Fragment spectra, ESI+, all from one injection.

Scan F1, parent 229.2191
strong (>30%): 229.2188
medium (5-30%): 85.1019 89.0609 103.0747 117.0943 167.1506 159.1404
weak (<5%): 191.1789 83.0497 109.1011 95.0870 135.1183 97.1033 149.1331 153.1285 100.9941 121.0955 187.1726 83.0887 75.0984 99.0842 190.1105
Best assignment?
Neutral losses: C3H6 to 187.1726. Low-mass fragments fit 89.0609 C4H9O2+. Possible markers: 89.0609 (polyethylene glycol unit). No confident formula. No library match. Retention time: 410 s.

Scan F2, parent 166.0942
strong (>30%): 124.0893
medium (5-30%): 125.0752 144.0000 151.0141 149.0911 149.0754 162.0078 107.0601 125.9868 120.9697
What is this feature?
Low-mass fragments fit 149.0911 C5H13N2O3+. No confident formula. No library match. Retention time: 414 s.

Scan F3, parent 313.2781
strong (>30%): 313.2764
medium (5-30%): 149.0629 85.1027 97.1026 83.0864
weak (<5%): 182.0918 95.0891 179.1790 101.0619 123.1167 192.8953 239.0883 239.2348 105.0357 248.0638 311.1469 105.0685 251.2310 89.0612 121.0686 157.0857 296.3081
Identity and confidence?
Low-mass fragments fit 83.0864 C6H11+. No confident formula. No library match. Retention time: 415 s.

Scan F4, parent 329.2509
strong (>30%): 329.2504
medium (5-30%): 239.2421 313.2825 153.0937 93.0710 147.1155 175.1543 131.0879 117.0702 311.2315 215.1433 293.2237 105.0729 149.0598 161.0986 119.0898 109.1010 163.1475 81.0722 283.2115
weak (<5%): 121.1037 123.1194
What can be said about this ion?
Low-mass fragments fit 117.0702 C9H9+, 109.1010 C8H13+, 93.0710 C7H9+. No confident formula. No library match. Retention time: 420 s.

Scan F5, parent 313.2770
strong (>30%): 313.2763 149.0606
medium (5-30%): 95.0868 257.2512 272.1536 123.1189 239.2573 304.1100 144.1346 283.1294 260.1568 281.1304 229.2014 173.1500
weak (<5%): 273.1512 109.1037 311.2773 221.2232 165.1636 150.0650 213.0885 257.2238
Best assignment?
Low-mass fragments fit 95.0868 C7H11+. No confident formula. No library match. Retention time: 422 s.

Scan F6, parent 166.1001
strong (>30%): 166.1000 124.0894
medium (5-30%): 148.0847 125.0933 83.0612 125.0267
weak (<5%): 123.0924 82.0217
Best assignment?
Neutral losses: C2H2O to 124.0894. Low-mass fragments fit 83.0612 C4H7N2+. No confident formula. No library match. Retention time: 422 s.

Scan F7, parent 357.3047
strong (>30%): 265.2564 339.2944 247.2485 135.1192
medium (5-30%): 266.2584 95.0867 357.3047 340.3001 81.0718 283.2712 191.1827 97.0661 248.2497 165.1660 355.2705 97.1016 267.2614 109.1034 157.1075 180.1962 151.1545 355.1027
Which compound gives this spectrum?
Neutral losses: H2O to 339.2944. Low-mass fragments fit 97.1016 C7H13+, 97.0661 C6H9O+, 95.0867 C7H11+. No confident formula. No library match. Retention time: 424 s.

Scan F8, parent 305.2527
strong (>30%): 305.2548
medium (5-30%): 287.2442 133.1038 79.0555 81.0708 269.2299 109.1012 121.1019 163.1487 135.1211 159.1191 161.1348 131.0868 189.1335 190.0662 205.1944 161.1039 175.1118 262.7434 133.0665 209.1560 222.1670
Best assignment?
Neutral losses: 2 H2O to 269.2299. Low-mass fragments fit 81.0708 C6H9+, 79.0555 C6H7+. No confident formula. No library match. Retention time: 424 s.

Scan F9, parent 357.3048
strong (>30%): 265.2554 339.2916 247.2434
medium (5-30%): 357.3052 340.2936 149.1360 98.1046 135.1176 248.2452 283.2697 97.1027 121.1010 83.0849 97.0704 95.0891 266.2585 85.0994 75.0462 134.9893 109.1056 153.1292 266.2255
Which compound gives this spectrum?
Low-mass fragments fit 135.1176 C10H15+, 121.1010 C9H13+, 83.0849 C6H11+. No confident formula. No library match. Retention time: 425 s.

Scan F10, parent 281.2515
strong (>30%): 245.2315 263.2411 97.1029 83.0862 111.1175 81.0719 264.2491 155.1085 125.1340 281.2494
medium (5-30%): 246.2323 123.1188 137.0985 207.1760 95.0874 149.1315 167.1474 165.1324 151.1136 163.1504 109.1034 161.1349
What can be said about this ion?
Neutral losses: H2O to 263.2411, 2 H2O to 245.2315. No confident formula. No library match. Retention time: 429 s.

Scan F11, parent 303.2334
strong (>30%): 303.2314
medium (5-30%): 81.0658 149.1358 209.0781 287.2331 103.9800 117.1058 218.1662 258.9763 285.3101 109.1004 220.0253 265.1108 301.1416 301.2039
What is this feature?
Ion formula probably C20H31O2+. This scan alone may not settle the call. Retention time: 430 s.

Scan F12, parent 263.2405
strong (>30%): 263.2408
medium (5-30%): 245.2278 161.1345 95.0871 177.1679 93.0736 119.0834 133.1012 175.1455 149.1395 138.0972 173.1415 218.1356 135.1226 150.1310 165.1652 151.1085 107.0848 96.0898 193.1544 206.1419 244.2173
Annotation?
Low-mass fragments fit 165.1652 C12H21+. No confident formula. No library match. Retention time: 430 s.

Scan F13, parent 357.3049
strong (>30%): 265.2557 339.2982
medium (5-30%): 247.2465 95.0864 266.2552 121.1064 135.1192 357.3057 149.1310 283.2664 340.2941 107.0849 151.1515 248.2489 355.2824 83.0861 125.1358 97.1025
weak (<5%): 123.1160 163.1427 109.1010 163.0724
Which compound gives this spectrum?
Low-mass fragments fit 97.1025 C7H13+, 95.0864 C7H11+, 83.0861 C6H11+. No confident formula. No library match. Retention time: 430 s.

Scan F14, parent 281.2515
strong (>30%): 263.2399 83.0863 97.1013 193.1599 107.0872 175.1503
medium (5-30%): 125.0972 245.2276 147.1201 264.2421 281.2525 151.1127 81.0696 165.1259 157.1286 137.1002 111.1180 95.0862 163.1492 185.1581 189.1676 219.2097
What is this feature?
Neutral losses: H2O to 263.2399. Low-mass fragments fit 81.0696 C6H9+. No confident formula. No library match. Retention time: 430 s.

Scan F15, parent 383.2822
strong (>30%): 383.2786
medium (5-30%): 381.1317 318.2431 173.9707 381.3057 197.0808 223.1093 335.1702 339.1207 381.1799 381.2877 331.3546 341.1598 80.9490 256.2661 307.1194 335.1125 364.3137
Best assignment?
Ion formula probably C22H39O5+. This scan alone may not settle the call. Retention time: 432 s.

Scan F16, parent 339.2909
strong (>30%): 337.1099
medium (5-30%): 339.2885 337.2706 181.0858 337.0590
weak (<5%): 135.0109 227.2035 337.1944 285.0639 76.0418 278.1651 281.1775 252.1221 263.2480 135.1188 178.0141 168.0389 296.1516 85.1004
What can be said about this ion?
Ion formula probably C21H39O3+. This scan alone may not settle the call. Some main peaks are unassigned, so the spectrum may be mixed. Retention time: 443 s.

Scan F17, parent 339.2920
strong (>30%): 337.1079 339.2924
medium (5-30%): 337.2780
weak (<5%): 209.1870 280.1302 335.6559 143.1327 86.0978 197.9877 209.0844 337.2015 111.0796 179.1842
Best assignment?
Ion formula probably C21H39O3+. This scan alone may not settle the call. Some main peaks are unassigned, so the spectrum may be mixed. Retention time: 445 s.

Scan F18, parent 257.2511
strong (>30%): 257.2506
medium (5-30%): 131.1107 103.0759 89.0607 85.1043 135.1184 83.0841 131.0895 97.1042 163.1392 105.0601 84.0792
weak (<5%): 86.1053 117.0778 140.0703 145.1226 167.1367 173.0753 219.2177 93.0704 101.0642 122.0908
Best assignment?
No confident formula. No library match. Retention time: 446 s.

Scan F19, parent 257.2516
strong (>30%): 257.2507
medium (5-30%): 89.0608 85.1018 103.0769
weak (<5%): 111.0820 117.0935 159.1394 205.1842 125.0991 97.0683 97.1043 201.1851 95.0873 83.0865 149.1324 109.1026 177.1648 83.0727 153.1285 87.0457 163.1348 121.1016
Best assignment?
No confident formula. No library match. Retention time: 447 s.

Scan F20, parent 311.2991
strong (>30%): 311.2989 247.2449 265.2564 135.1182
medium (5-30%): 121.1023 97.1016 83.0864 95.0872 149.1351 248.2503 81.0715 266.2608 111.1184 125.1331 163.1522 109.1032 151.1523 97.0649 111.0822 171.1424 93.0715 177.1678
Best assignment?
Neutral losses: C2H6O to 265.2564. Low-mass fragments fit 97.1016 C7H13+, 83.0864 C6H11+. No confident formula. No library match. Retention time: 448 s.

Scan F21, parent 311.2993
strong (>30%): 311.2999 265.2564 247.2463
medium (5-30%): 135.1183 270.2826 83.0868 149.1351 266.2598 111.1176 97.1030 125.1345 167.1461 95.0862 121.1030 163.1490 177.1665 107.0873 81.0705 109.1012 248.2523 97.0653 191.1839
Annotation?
Neutral losses: C2H6O to 265.2564. Low-mass fragments fit 111.1176 C8H15+, 109.1012 C8H13+, 95.0862 C7H11+, 83.0868 C6H11+, 81.0705 C6H9+. No confident formula. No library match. Retention time: 449 s.

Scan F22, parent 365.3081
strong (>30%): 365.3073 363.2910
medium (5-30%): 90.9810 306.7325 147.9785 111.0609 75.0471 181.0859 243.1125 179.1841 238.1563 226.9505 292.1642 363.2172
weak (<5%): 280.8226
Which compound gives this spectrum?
Ion formula probably C23H41O3+. This scan alone may not settle the call. Retention time: 452 s.

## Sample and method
Organism or sample type: Homo sapiens
Acquired on: impact
Method: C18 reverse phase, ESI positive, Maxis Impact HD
Extract: ethanol-water (9:1)
Material: feces
Clinical group: healthy
Time: day 18
Dataset: Malawi Legume Study
MassIVE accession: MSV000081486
